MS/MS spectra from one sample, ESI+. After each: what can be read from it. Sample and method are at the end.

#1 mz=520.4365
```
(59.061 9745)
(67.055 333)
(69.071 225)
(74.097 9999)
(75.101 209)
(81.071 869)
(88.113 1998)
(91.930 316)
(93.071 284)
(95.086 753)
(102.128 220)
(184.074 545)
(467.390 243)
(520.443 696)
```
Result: Small ions: 95.086 C7H11+, 88.113 C5H14N+, 81.071 C6H9+, 74.097 C4H12N+, 59.061 C2H7N2+. Formula: undetermined. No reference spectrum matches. tR 4.5 min.

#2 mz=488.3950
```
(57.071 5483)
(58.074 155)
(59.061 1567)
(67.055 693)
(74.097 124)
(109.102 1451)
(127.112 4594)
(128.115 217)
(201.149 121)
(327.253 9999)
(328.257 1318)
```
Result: Main product ions: 327.253 C19H35O4+, 127.112 C8H15O+, 109.102 C8H13+, 67.055 C5H7+, 57.071 C4H9+. Best ion formula, uncertain: C27H54NO6+. tR 4.6 min.

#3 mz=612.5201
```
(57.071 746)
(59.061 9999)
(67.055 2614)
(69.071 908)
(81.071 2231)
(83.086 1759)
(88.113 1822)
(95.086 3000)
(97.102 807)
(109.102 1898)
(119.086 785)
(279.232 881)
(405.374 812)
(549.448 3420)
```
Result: Fragment formulas: 95.086 C7H11+, 67.055 C5H7+. Best ion formula, uncertain: C36H70NO6+. tR 4.5 min.

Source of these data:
Organism: Homo sapiens
This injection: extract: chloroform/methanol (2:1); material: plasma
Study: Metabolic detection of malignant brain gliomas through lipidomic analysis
Keywords: Malignant brain gliomas, Lipidomics
